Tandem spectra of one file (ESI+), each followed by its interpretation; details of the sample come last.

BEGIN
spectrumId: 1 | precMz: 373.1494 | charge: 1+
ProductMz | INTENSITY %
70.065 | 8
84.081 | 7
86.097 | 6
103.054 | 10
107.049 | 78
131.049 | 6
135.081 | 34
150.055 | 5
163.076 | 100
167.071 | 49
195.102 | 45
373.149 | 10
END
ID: C17H25O9+; most likely C17H24O9 as [M+H]+. No structure assigned. Eluted at 7.4 min.
Peaks:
103.054 = C8H7+
107.049 = C7H7O+
131.049 = C9H7O+
135.081 = C9H11O+
163.076 = C10H11O2+
167.071 = C9H11O3+
195.102 = C11H15O3+
373.149 = C17H25O9+ precursor

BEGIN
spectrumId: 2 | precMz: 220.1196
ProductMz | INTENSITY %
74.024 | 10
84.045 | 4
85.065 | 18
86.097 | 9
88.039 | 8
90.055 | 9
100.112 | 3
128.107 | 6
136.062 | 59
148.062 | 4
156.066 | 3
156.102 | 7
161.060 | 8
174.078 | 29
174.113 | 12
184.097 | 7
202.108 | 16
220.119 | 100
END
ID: Tentatively Zeatin, CC(=CCNc1nc[nH]c2ncnc1-2)CO or a related isomer (C10H13N5O, [M+H]+). Eluted at 7.4 min.
Candidates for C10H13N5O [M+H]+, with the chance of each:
Zeatin, CC(=CCNc1nc[nH]c2ncnc1-2)CO, p=0.26
5-(7H-purin-6-ylamino)pentan-2-one, CC(=O)CCCNc1ncnc2nc[nH]c12, p=0.05
N-(oxolan-2-ylmethyl)-7H-purin-6-amine, c1nc(NCC2CCCO2)c2[nH]cnc2n1, p=0.03
not listed, p=0.66
Peaks:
84.045 = C4H6NO+
85.065 = C5H9O+
136.062 = C5H6N5+
148.062 = C6H6N5+
174.078 = C8H8N5+
202.108 = C10H12N5+
220.119 = C10H14N5O+ precursor

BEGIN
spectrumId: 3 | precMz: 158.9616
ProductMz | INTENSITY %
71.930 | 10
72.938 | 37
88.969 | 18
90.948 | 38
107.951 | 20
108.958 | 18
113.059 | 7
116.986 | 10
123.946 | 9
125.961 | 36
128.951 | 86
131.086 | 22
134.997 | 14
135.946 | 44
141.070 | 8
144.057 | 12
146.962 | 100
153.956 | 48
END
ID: Likely inorganic or metal-containing ion. Eluted at 7.3 min.

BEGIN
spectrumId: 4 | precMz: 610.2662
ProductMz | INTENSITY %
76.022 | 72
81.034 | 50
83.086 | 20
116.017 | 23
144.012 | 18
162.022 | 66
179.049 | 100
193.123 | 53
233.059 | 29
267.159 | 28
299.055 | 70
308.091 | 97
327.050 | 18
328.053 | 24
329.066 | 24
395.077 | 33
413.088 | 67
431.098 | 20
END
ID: Fragments with one fitting formula: 83.086 C6H11+, 81.034 C5H5O+. Formula: undetermined. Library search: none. Eluted at 8.4 min.

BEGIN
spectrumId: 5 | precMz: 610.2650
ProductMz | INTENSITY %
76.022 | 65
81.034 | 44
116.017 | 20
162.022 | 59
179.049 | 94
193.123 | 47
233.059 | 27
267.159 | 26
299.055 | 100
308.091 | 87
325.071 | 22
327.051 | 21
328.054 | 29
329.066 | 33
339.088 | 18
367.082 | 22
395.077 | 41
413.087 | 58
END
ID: Fragments with one fitting formula: 81.034 C5H5O+. Formula: undetermined. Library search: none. Eluted at 8.4 min.

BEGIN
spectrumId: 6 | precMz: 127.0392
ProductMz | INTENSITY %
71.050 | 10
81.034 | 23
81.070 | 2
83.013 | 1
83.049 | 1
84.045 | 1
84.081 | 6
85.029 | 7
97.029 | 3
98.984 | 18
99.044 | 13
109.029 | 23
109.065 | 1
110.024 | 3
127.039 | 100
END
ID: Precursor loses H2O to 109.029, CO to 99.044, C2H2O to 85.029, CH2O2 to 81.034. Fragments with one fitting formula: 109.029 C6H5O2+, 99.044 C5H7O2+, 97.029 C5H5O2+, 85.029 C4H5O2+, 81.034 C5H5O+, 71.050 C4H7O+. Formula: undetermined. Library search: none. Eluted at 7.4 min.

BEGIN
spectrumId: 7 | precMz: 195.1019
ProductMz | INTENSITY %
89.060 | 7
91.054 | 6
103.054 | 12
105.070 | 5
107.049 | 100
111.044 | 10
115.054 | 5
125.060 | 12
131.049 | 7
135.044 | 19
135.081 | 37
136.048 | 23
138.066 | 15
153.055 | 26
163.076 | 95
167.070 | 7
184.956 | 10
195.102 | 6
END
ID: [M+H]+ of C11H14O3; best candidate, uncertain: 2,6-Dimethoxy-4-(1-propenyl)phenol, CC=Cc1cc(OC)c(O)c(OC)c1. Eluted at 7.3 min.
Candidates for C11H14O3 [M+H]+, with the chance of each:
2,6-Dimethoxy-4-(1-propenyl)phenol, CC=Cc1cc(OC)c(O)c(OC)c1, p=0.69
COc1cc2c(c(OC)c1O)CCC2, p=0.04
not listed, p=0.27
Peaks:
91.054 = C7H7+
103.054 = C8H7+
105.070 = C8H9+
107.049 = C7H7O+
111.044 = C6H7O2+
115.054 = C9H7+
125.060 = C7H9O2+
131.049 = C9H7O+
135.044 = C8H7O2+
135.081 = C9H11O+
153.055 = C8H9O3+
163.076 = C10H11O2+
167.070 = C9H11O3+
195.102 = C11H15O3+ precursor

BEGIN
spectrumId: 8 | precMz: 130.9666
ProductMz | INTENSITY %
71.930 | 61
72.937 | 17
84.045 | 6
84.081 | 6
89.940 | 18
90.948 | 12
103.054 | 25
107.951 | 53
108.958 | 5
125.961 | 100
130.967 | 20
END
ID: Likely inorganic or metal-containing ion. Eluted at 7.3 min.

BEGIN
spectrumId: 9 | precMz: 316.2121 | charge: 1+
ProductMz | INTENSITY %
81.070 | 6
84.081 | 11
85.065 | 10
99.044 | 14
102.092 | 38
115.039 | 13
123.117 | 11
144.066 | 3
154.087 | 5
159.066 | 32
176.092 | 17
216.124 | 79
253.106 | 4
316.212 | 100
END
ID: [M+H]+ of C16H29NO5; best candidate, uncertain: COC(=O)CCC(=O)OCCN1C(C)(C)CC(O)CC1(C)C. Eluted at 7.5 min.
Candidates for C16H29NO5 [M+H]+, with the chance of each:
COC(=O)CCC(=O)OCCN1C(C)(C)CC(O)CC1(C)C, p=0.64
C=C(CC(=O)OC)OOCCN1C(C)(C)CC(O)CC1(C)C, p=0.06
COC(=O)CCC(=O)OCCN1C(C)(C)CCC(O)C1(C)C, p=0.03
not listed, p=0.27
Peaks:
81.070 = C6H9+
84.081 = C5H10N+
85.065 = C5H9O+
99.044 = C5H7O2+
102.092 = C5H12NO+
115.039 = C5H7O3+
123.117 = C9H15+
144.066 = C6H10NO3+
154.087 = C8H12NO2+
159.066 = C7H11O4+
176.092 = C7H14NO4+
216.124 = C10H18NO4+
316.212 = C16H30NO5+ precursor

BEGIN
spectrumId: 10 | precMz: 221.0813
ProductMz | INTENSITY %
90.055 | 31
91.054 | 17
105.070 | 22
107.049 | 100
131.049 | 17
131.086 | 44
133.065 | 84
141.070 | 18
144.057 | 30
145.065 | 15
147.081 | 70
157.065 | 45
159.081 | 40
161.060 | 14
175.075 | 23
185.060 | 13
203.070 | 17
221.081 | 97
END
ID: C12H13O4+; most likely C12H12O4 as [M+H]+. No structure assigned. Eluted at 7.2 min.
Candidates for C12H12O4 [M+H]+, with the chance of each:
O=C1OCC2C1COC2c1ccc(O)cc1, p=0.16
not listed, p=0.84
Peaks:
91.054 = C7H7+
105.070 = C8H9+
107.049 = C7H7O+
131.049 = C9H7O+
131.086 = C10H11+
133.065 = C9H9O+
141.070 = C11H9+
144.057 = C10H8O+•
145.065 = C10H9O+
147.081 = C10H11O+
157.065 = C11H9O+
159.081 = C11H11O+
161.060 = C10H9O2+
175.075 = C11H11O2+
185.060 = C12H9O2+
203.070 = C12H11O3+
221.081 = C12H13O4+ precursor

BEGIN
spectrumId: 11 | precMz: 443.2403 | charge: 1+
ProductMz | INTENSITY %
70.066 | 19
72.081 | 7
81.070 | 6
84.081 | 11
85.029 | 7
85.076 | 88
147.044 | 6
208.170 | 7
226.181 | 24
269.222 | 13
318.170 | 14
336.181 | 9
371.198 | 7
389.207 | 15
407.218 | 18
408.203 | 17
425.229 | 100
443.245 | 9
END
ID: Precursor loses H2O to 425.229, H2O + NH3 to 408.203, 2 H2O to 407.218. Candidate ion formulas, none certain: C21H35N2O8+ (score 0.55, explains 97%); C22H31N6O4+ (score 0.13, explains 97%). If right, neutral C21H34N2O8, [M+H]+. Assuming C21H35N2O8+: assigned ions: 425.229 C21H33N2O7+, 408.203 C21H30NO7+, 407.218 C21H31N2O6+, 389.207 C21H29N2O5+, 371.198 C21H27N2O4+, 336.181 C18H26NO5+, 318.170 C18H24NO4+, 269.222 C15H29N2O2+, 226.181 C13H24NO2+, 208.170 C13H22NO+, 147.044 C9H7O2+, 85.076 C4H9N2+, 85.029 C4H5O2+, 84.081 C5H10N+, 81.070 C6H9+, 72.081 C4H10N+, 70.066 C4H8N+. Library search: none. Eluted at 7.8 min.

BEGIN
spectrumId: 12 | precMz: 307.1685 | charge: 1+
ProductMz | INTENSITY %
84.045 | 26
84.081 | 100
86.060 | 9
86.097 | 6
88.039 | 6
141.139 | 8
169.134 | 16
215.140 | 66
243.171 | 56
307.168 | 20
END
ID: Candidate ion formulas, none certain: C13H27N2O4S+ (score 0.84, explains 100%). If right, neutral C13H26N2O4S, [M+H]+. Assuming C13H27N2O4S+: peaks explained: 243.171 C12H23N2O3+, 215.140 C10H19N2O3+, 169.134 C9H17N2O+, 141.139 C8H17N2+, 88.039 C3H6NO2+, 86.097 C5H12N+, 86.060 C4H8NO+, 84.081 C5H10N+, 84.045 C4H6NO+. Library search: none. Eluted at 7.3 min.

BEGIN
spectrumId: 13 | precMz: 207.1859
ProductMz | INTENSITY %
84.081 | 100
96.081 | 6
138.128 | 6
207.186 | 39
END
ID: C13H23N2+; most likely C13H22N2 as [M+H]+. No structure assigned. Eluted at 7.6 min.
Peaks:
84.081 = C5H10N+
96.081 = C6H10N+
138.128 = C9H16N+
207.186 = C13H23N2+ precursor

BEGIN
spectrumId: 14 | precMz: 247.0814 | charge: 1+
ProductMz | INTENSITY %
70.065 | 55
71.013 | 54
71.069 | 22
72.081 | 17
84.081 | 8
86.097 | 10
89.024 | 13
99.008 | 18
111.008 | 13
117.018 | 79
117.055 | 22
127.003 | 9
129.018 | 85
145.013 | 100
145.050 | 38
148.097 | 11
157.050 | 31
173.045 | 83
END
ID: Fragments with one fitting formula: 127.003 C5H3O4+, 117.055 C5H9O3+, 111.008 C5H3O3+, 99.008 C4H3O3+, 89.024 C3H5O3+, 84.081 C5H10N+, 72.081 C4H10N+, 71.013 C3H3O2+, 70.065 C4H8N+. Formula: undetermined. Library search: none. Eluted at 7.3 min.

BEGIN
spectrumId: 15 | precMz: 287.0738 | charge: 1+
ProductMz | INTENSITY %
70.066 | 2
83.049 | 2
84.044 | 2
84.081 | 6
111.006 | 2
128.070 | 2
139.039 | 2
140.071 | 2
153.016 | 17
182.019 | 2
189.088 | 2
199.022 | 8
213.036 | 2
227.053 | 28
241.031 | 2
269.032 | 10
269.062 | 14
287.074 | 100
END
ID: Precursor loses C2H4O2 to 227.053. Fragments with one fitting formula: 140.071 C7H10NO2+, 84.081 C5H10N+, 84.044 C4H6NO+, 83.049 C5H7O+, 70.066 C4H8N+. Formula: undetermined. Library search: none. Eluted at 7.2 min.

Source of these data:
Source given for the study: Solanum lycopersicum
Instrument: Q Exactive
Extract: methanol-water (1:1)
Material: soil
Method: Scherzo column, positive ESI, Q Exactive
Data set: Tomato Endophyte Positive Mode
Tags: Tomato, Endophyte
MassIVE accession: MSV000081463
